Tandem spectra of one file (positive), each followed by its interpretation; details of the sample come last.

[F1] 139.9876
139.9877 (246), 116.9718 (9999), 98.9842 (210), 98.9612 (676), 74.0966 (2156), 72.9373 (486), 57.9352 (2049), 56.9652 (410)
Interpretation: Reads as inorganic or metal-containing ion. tR 7.7 min.

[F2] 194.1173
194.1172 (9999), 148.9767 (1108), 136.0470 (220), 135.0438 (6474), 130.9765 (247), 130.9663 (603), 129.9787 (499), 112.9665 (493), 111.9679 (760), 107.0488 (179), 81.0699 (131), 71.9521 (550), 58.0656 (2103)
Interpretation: Ion C11H16NO2+, likely [M]+ of C11H16NO2; structure open. tR 7.7 min.
Ranked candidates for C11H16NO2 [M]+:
- (4-carboxyphenyl)methyl-trimethylazanium, C[N+](C)(C)Cc1ccc(C(=O)O)cc1 (0.53)
- something else (0.47)
Peak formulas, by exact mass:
- 58.0656 C3H8N+
- 135.0438 C8H7O2+ (loss of C3H9N)
- 194.1172 precursor

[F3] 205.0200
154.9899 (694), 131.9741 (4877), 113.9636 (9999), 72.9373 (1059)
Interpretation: Reads as inorganic or metal-containing ion. tR 7.7 min.

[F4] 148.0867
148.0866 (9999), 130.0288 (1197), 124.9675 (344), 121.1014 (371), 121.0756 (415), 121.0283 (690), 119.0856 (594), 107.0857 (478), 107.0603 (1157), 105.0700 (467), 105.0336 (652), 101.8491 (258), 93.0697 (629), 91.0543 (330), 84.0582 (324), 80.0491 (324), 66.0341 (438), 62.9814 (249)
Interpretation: Composition C8H10N3+; not identified further. tR 7.7 min.

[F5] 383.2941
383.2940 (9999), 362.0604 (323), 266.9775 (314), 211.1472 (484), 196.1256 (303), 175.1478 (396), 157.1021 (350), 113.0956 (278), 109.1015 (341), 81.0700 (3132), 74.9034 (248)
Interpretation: Tentative composition C26H39O2+. tR 7.8 min.
Ranked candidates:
- 1,4-bis(3,7-dimethylocta-2,6-dienoxy)benzene, CC(C)=CCCC(C)=CCOc1ccc(OCC=C(C)CCC=C(C)C)cc1 as [M+H]+ (0.20)
- Inecalcitol, CC(CC#CC(C)(C)O)C1CCC2C(=CC=C3CC(O)CC(O)C3)CCCC21C as [M+H-H2O]+ (0.06)
- Mesabolone, COC1(OC2CCC3C4CCC5CC(=O)C=CC5(C)C4CCC23C)CCCCC1 as [M+H-H2O]+ (0.05)
- something else (0.69)
Peak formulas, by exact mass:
- 81.0700 C6H9+
- 109.1015 C8H13+
- 113.0956 C7H13O+
- 157.1021 C12H13+
- 175.1478 C13H19+
- 211.1472 C16H19+
- 383.2940 precursor

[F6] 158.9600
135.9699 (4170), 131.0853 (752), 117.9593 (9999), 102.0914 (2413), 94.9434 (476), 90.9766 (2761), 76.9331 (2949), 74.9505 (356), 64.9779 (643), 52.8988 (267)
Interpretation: Reads as inorganic or metal-containing ion. tR 7.8 min.

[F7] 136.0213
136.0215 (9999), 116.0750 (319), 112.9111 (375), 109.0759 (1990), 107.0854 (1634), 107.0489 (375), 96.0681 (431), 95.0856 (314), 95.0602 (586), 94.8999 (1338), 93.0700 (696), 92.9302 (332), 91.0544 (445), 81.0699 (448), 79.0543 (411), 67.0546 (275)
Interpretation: No confident formula. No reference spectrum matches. tR 7.9 min.

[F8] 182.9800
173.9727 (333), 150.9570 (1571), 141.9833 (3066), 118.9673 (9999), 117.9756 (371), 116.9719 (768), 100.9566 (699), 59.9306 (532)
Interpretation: Reads as inorganic or metal-containing ion. tR 8.0 min.

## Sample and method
Sample origin: Homo sapiens
Acquired on: Q Exactive
Sample metadata: time: visit 2; treatment: sleep restriction/sleep loss; material: stool; method: C18 reverse phase, positive mode, Q Exactive; extract: ethanol-water (9:1)
Dataset: ONR Primary - Stool
MassIVE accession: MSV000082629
